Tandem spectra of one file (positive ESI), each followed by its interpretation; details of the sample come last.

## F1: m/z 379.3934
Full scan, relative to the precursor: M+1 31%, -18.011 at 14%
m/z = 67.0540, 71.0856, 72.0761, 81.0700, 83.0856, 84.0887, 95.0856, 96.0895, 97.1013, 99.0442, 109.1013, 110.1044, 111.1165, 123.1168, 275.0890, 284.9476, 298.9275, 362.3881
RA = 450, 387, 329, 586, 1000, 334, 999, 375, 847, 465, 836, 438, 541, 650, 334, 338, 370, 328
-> Probably FOH 26:2, C26H50O, as [M+H]+. Estimated probability 0.70. It comes off at 7.4 min. CE 30.
Peak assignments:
- 123.1168 C9H15+
- 111.1165 C8H15+
- 109.1013 C8H13+
- 97.1013 C7H13+
- 95.0856 C7H11+
- 83.0856 C6H11+
- 81.0700 C6H9+
- 71.0856 C5H11+
- 67.0540 C5H7+

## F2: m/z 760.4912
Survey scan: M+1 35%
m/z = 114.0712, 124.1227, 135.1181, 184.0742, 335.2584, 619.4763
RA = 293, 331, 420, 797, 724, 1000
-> Ion formula probably C43H71NO8P+. This scan alone may not settle the call. It comes off at 7.4 min. CE 30.

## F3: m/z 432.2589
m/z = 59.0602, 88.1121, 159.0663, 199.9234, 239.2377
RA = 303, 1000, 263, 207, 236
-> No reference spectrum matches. No confident formula. Fragments with one fitting formula: 159.0663 C8H7N4+, 88.1121 C5H14N+, 59.0602 C2H7N2+. The spectrum may be mixed. It comes off at 7.4 min. CE 30.

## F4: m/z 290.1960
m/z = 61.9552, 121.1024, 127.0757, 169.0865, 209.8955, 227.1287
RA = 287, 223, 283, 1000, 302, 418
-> Ion formula probably C14H28NO5+. This scan alone may not settle the call. Some main peaks are unassigned, so the spectrum may be mixed. The spectrum may be mixed. It comes off at 7.4 min. CE 30.

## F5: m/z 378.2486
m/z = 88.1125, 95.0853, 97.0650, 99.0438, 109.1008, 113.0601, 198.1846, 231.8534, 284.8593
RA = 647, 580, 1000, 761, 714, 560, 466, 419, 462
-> Ion formula probably C18H36NO7+. Estimated probability 0.78. The spectrum may be mixed. It comes off at 7.4 min. CE 30.
Peak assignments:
- 198.1846 C12H24NO+
- 113.0601 C6H9O2+
- 109.1008 C8H13+
- 99.0438 C5H7O2+
- 97.0650 C6H9O+
- 95.0853 C7H11+
- 88.1125 C5H14N+

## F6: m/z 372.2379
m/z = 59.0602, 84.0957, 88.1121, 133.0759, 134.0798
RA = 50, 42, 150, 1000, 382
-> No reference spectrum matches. No confident formula. Fragments with one fitting formula: 133.0759 C8H9N2+, 88.1121 C5H14N+, 59.0602 C2H7N2+. The spectrum may be mixed. It comes off at 7.4 min. CE 30.

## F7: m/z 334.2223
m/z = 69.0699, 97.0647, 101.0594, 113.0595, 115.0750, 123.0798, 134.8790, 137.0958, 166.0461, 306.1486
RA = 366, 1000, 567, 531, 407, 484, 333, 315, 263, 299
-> Ion formula probably C16H32NO6+. Estimated probability 0.72. The spectrum may be mixed. It comes off at 7.4 min. CE 30.
Peak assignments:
- 137.0958 C9H13O+
- 123.0798 C8H11O+
- 115.0750 C6H11O2+
- 113.0595 C6H9O2+
- 101.0594 C5H9O2+
- 97.0647 C6H9O+
- 69.0699 C5H9+

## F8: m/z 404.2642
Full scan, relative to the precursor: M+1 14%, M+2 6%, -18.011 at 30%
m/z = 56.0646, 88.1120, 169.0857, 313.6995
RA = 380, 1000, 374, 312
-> Ion formula probably C20H38NO7+. This ion alone may not settle the call. Estimated probability 0.69. It comes off at 7.4 min. CE 30.
Peak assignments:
- 169.0857 C9H13O3+
- 88.1120 C5H14N+

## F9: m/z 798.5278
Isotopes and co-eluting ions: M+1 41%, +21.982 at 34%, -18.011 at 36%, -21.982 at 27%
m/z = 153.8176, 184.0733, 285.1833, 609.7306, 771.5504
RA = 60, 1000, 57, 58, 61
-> Ion formula probably C43H77NO10P+. Estimated probability 0.84. It comes off at 7.4 min. CE 30.
Peak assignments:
- 184.0733 C5H15NO4P+

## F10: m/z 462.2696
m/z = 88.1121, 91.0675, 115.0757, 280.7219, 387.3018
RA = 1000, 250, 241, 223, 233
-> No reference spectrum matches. Formula candidates: C22H40NO9+ (34% of fragment height). Fragments with one fitting formula: 88.1121 C5H14N+. The spectrum may be mixed. It comes off at 7.4 min. CE 30.

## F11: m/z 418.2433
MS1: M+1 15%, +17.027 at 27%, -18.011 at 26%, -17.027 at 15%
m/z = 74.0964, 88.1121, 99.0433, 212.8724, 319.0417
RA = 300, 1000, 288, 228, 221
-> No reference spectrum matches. Formula candidates: C20H36NO8+ (51% of fragment height). Fragments with one fitting formula: 88.1121 C5H14N+, 74.0964 C4H12N+. It comes off at 7.4 min. CE 30.

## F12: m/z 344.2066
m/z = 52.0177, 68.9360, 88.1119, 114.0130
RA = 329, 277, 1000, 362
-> Ion formula probably C17H30NO6+. This ion alone may not settle the call. Estimated probability 0.84. The spectrum may be mixed. It comes off at 7.4 min. CE 30.
Peak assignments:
- 88.1119 C5H14N+
- 52.0177 C3H2N+

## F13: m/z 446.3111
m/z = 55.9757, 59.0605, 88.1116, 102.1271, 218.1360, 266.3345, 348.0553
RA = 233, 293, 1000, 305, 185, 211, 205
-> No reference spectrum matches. No confident formula. Fragments with one fitting formula: 102.1271 C6H16N+, 88.1116 C5H14N+, 59.0605 C2H7N2+. The spectrum may be mixed. It comes off at 7.4 min. CE 30.

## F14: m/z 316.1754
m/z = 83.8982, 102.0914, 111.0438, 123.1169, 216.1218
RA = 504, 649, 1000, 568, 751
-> Ion formula probably C15H26NO6+. Estimated probability 0.65. The spectrum may be mixed. It comes off at 7.4 min. CE 30.
Peak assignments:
- 216.1218 C10H18NO4+
- 123.1169 C9H15+
- 111.0438 C6H7O2+
- 102.0914 C5H12NO+

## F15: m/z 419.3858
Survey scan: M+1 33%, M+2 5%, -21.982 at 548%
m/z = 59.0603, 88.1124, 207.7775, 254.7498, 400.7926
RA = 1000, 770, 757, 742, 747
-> Ion formula C26H52NaO2+; adduct and structure open. This ion alone may not settle the call. Some main peaks are unassigned, so the spectrum may be mixed. It comes off at 7.4 min. CE 30.

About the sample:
Organism: Caenorhabditis elegans
MS platform: Thermo Orbitrap ID-X Tribrid
Run details: material: whole worms (day 1 adults); method: positive mode lipidomics, C18; time: day 1 adult; medium: NGM plates with OP50, 51 mM NaCl; genotype: osm-8(dr170) mutant; sample source: C.Elegans tissue
Dataset: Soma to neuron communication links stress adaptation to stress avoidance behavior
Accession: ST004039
